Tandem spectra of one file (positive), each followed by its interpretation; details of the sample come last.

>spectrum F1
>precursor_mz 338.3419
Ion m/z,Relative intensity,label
41.038,34.0,C3H5+
43.053,41.8,C3H7+
45.035,44.0,
53.000,39.7,
55.054,100.0,C4H7+
57.070,56.0,C4H9+
67.053,24.1,C5H7+
100.033,6.4,
121.103,23.4,
152.937,6.4,
163.147,44.0,C12H19+
177.166,27.0,
219.209,36.2,
227.034,21.3,
262.254,21.3,
303.310,21.3,
321.310,25.5,
$$$$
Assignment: Best ion formula, uncertain: C22H44NO+. This scan alone may not settle the call. (p = 0.85). Retention time: 16.6 min. CE 20.

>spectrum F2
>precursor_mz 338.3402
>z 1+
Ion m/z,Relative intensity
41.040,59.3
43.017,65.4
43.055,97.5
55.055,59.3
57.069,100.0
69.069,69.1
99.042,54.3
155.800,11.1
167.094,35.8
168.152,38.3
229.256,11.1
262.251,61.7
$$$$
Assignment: Composition C22H44NO+; not identified further. Retention time: 16.7 min. CE 20.

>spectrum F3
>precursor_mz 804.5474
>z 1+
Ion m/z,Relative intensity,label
69.070,2.6,
125.000,3.5,
146.982,22.2,
184.073,100.0,C5H15NO4P+
185.076,7.5,
239.235,3.4,
621.482,6.2,C34H70O7P+
622.485,6.6,
623.499,5.6,
623.550,3.1,
624.499,3.7,
624.517,3.8,
624.567,3.7,
645.485,3.8,
780.546,9.4,
781.550,3.1,
802.592,3.5,
804.549,17.2,precursor
$$$$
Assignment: Probably PC 38:7, C46H78NO8P, as [M+H]+. (p = 0.88). Retention time: 16.7 min. CE 20.

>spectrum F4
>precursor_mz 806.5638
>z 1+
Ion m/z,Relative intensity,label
137.129,3.6,
146.982,26.5,
184.073,100.0,C5H15NO4P+
185.074,4.0,
599.495,3.5,
601.515,6.9,C39H69O4+
603.536,10.9,C42H69NO+•
621.483,8.8,
622.485,4.6,
623.497,9.6,C34H72O7P+
624.483,6.3,
625.515,5.9,
626.582,4.0,
719.450,3.8,
780.544,12.2,
782.559,4.4,
804.547,17.7,
806.563,39.0,precursor
$$$$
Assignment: C46H81NO8P+; most likely C46H80NO8P as [M+H]+. No structure assigned. Likely class: Glycerophospholipids. (p = 0.88). Retention time: 16.7 min. CE 20.

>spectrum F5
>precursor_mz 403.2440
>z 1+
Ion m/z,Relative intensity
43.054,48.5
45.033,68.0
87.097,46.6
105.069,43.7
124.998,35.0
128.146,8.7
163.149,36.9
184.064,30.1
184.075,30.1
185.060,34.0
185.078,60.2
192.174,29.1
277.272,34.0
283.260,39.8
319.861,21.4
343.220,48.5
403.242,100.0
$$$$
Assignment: By mass alone: 45.033 C2H5O+, 43.054 C3H7+. Retention time: 16.7 min. CE 20.

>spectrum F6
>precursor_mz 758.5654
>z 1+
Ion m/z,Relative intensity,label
124.999,5.9,C2H6O4P+
166.060,1.0,
184.072,100.0,C5H15NO4P+
185.076,6.3,
758.565,27.1,
$$$$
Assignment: A weak lead: PC 34:2, C42H80NO8P, [M+H]+. (p = 0.54). Retention time: 16.7 min. CE 20.

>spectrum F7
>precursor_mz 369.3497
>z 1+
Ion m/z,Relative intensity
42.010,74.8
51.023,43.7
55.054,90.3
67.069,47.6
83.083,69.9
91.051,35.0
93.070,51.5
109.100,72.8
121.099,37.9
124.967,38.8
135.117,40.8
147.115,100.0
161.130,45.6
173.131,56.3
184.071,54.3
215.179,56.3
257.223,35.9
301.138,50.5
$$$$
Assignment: By mass alone: 173.131 C13H17+, 135.117 C10H15+, 109.100 C8H13+, 93.070 C7H9+, 55.054 C4H7+, 51.023 C4H3+. Retention time: 16.7 min. CE 20.

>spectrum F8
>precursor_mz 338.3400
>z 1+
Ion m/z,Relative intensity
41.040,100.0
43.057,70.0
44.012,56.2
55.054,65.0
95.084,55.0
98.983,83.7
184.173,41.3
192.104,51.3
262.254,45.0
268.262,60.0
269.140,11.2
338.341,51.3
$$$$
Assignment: Best ion formula, uncertain: C22H44NO+. This scan alone may not settle the call. Retention time: 16.7 min. CE 20.

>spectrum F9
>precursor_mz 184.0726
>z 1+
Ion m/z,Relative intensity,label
45.032,80.8,C2H5O+
51.023,100.0,C4H3+
88.958,17.3,
115.054,73.1,
$$$$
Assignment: Best ion formula, uncertain: C5H15NO4P+. Possibly formed in the source. (p = 0.79). Retention time: 16.7 min. CE 20.

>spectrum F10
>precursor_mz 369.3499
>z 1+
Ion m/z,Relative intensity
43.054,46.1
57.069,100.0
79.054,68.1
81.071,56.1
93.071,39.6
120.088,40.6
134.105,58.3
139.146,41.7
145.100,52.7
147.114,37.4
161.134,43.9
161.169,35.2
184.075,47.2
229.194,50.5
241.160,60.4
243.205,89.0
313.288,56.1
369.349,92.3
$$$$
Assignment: Neutral losses: C4H8 to 313.288. By mass alone: 145.100 C11H13+, 79.054 C6H7+, 43.054 C3H7+. Retention time: 16.7 min. CE 20.

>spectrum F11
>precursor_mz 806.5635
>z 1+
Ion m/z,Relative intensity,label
86.097,2.9,
115.055,3.3,
124.999,7.6,C2H6O4P+
137.131,2.8,
146.981,10.0,
184.072,100.0,C5H15NO4P+
601.510,3.4,
603.531,5.0,C39H71O4+
611.657,2.9,
621.484,6.7,
622.489,3.8,
623.502,6.4,C41H67O4+
625.518,7.2,C41H69O4+
626.580,3.2,
780.558,3.5,
804.551,11.0,
804.590,3.3,
806.562,35.3,precursor
$$$$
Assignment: C46H81NO8P+; most likely C46H80NO8P as [M+H]+. No structure assigned. Likely class: Glycerophospholipids. This scan alone may not settle the call. (p = 0.88). Retention time: 16.7 min. CE 20.

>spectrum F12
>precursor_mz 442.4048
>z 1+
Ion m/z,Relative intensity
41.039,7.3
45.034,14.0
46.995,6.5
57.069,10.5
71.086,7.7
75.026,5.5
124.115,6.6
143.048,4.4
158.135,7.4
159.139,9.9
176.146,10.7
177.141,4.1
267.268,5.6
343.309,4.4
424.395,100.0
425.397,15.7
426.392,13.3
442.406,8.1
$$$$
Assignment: Neutral losses: H2O to 424.395. By mass alone: 71.086 C5H11+, 57.069 C4H9+, 41.039 C3H5+. Retention time: 16.7 min. CE 20.

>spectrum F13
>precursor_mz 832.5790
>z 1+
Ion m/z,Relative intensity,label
56.050,11.8,C3H6N+
146.981,40.3,C2H5NaO4P+
184.072,100.0,
185.072,10.5,
422.042,10.0,
563.492,11.2,
647.491,14.1,
649.506,14.4,
650.514,11.6,
651.462,10.5,C37H66NO6P+•
651.530,24.6,
652.593,54.2,
653.471,12.8,
653.609,15.5,
775.520,19.6,C43H77NaO8P+ (C3H7N lost)
776.591,11.4,
830.558,21.0,
832.578,58.3,precursor
$$$$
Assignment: Best ion formula, uncertain: C46H84NNaO8P+. Likely class: Glycerophospholipids. Another ion of the same compound would help confirm this. (p = 0.84). Retention time: 16.7 min. CE 20.

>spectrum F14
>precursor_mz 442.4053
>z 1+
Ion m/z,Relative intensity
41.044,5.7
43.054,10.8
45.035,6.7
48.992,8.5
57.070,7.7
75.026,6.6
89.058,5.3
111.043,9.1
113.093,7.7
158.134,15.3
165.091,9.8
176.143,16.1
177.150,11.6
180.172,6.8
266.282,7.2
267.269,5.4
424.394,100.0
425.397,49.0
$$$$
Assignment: Neutral losses: H2O to 424.394. By mass alone: 165.091 C10H13O2+, 57.070 C4H9+, 43.054 C3H7+. Retention time: 16.7 min. CE 20.

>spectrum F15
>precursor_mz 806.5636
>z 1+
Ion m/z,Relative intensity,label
137.132,4.0,C10H17+
146.981,27.3,
184.072,100.0,C5H15NO4P+
185.078,7.3,
313.270,4.3,
575.505,5.5,
601.515,4.2,C39H69O4+
603.532,9.1,C39H71O4+
621.479,9.1,
622.487,6.4,
625.513,5.0,C34H74O7P+
626.585,4.2,C42H76NO2+
652.532,3.8,
745.468,8.7,
750.575,3.6,
780.547,10.1,
804.549,18.1,
806.564,52.9,precursor
$$$$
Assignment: C46H81NO8P+; most likely C46H80NO8P as [M+H]+. No structure assigned. Likely class: Glycerophospholipids. This scan alone may not settle the call. (p = 0.88). Retention time: 16.7 min. CE 20.

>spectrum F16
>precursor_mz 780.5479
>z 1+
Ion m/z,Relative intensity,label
69.070,3.2,
124.999,6.2,
137.132,3.3,
146.981,44.3,C2H5NaO4P+
184.073,82.8,
239.236,3.5,C16H31O+
388.703,3.1,
465.233,3.3,
575.503,11.8,
576.501,3.0,
577.514,3.8,C35H70NaO4+
597.482,15.2,
598.487,5.2,
599.491,3.9,
721.475,5.7,C39H71NaO8P+ (C3H9N lost)
722.485,4.0,
723.487,4.3,
780.546,100.0,precursor
$$$$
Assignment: Best ion formula, uncertain: C42H80NNaO8P+. Likely class: Glycerophospholipids. (p = 0.62). Retention time: 16.6 min. CE 20.

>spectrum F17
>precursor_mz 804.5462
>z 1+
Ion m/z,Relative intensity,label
43.055,5.0,C3H7+
86.098,7.4,
106.049,3.7,
109.100,7.2,C8H13+
146.981,14.3,C2H5NaO4P+
184.073,100.0,
185.075,4.6,
186.079,4.9,
434.163,4.4,
601.515,4.5,
621.483,11.9,
623.497,10.4,
624.497,6.2,C40H66NO4+
624.565,6.4,C40H75NNaO2+
785.572,4.4,
802.588,3.9,
802.686,8.3,
804.548,22.6,precursor
$$$$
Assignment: Composition C44H80NNaO8P+; not identified further. Likely class: Glycerophospholipids. This scan alone may not settle the call. (p = 0.96). Retention time: 16.6 min. CE 20.

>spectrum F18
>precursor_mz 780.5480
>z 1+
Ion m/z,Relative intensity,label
86.096,3.8,C5H12N+
146.981,51.9,C2H5NaO4P+
184.072,56.4,
263.235,2.7,
575.497,15.2,C35H68NaO4+
576.507,8.4,
577.516,5.1,
578.519,2.4,
597.483,18.0,
598.488,7.4,
598.552,2.4,
599.495,5.9,
721.477,8.5,C39H71NaO8P+ (C3H9N lost)
722.475,3.2,
723.486,4.4,
725.552,2.7,
778.524,4.2,
780.547,100.0,precursor
$$$$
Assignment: Best ion formula, uncertain: C42H80NNaO8P+. Likely class: Glycerophospholipids. (p = 0.62). Retention time: 16.6 min. CE 20.

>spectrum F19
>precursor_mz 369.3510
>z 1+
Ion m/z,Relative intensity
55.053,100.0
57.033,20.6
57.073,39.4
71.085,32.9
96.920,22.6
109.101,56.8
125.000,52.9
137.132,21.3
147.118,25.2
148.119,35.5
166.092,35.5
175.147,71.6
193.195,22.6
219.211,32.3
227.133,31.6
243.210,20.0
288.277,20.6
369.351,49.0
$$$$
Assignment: By mass alone: 137.132 C10H17+, 109.101 C8H13+, 71.085 C5H11+, 57.033 C3H5O+, 55.053 C4H7+. Formula candidates: C27H45+ (40% of fragment height). Retention time: 16.7 min. CE 20.

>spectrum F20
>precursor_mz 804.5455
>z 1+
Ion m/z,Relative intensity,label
86.096,3.7,
146.981,14.8,
184.073,100.0,C5H15NO4P+
187.128,3.4,
239.239,3.4,
313.272,4.3,C19H37O3+
576.511,3.5,
584.165,3.7,
599.497,4.2,
621.484,5.5,
623.499,9.4,
746.482,3.4,
746.556,3.4,
747.494,4.8,C43H72O8P+ (C3H7N lost)
780.546,3.7,
781.554,3.5,
802.668,4.7,
804.546,29.9,precursor
$$$$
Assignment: Probably PC 38:7, C46H78NO8P, as [M+H]+. (p = 0.86). Retention time: 16.6 min. CE 20.

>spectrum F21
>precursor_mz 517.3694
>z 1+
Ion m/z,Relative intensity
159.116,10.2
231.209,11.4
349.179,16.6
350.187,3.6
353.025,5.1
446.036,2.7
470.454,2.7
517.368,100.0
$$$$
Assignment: Best ion formula, uncertain: C26H54NaO8+. Retention time: 16.7 min. CE 20.

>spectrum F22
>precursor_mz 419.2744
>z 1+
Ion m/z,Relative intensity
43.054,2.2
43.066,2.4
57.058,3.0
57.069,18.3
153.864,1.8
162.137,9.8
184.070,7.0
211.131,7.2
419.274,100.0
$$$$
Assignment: By mass alone: 57.069 C4H9+, 43.054 C3H7+. Retention time: 16.6 min. CE 20.

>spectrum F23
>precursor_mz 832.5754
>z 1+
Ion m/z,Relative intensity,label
137.134,21.5,
146.980,39.8,C2H5NaO4P+
184.073,100.0,
341.305,15.7,
610.488,14.2,
629.595,14.8,
649.511,30.5,
650.582,35.8,
651.524,45.1,
652.599,40.1,
666.488,12.8,
689.643,14.8,
773.502,15.4,
776.597,23.3,
777.606,14.5,
812.595,13.7,
830.553,36.6,
832.577,48.3,precursor
$$$$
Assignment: Best ion formula, uncertain: C46H84NNaO8P+. Another ion of the same compound would help confirm this. (p = 0.77). Retention time: 16.7 min. CE 20.

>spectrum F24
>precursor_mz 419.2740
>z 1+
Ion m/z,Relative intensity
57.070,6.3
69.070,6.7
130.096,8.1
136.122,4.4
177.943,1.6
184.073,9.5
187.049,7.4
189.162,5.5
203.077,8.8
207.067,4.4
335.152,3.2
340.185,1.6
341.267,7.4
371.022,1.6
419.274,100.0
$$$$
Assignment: By mass alone: 130.096 C5H12N3O+, 57.070 C4H9+. Retention time: 16.7 min. CE 20.

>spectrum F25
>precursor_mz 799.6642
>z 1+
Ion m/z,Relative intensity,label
124.997,2.5,
146.980,3.7,
184.072,100.0,C5H15NO4P+
185.075,8.6,
248.857,2.5,
369.350,2.4,
685.707,3.5,
759.564,3.0,
760.565,3.4,
768.554,2.5,
780.549,6.6,
781.541,3.0,
782.552,3.9,
782.566,4.0,
783.558,2.6,
797.533,4.9,
797.636,2.6,
799.663,21.1,precursor
$$$$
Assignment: [M+H]+ of SM 41:2;O2, C46H91N2O6P. This scan alone may not settle the call. (p = 0.92). Retention time: 16.7 min. CE 20.

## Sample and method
Sample origin: Homo sapiens
Mass spectrometer: Bruker TIMS tof MS
Sample metadata: extract: FASP residue (concentrate); material: urine; chromatography: Reversed phase; Bruker Intensity Solo 1.8 C18-2 (2.1 × 100 mm 1.8 μm 90 Å)
Title: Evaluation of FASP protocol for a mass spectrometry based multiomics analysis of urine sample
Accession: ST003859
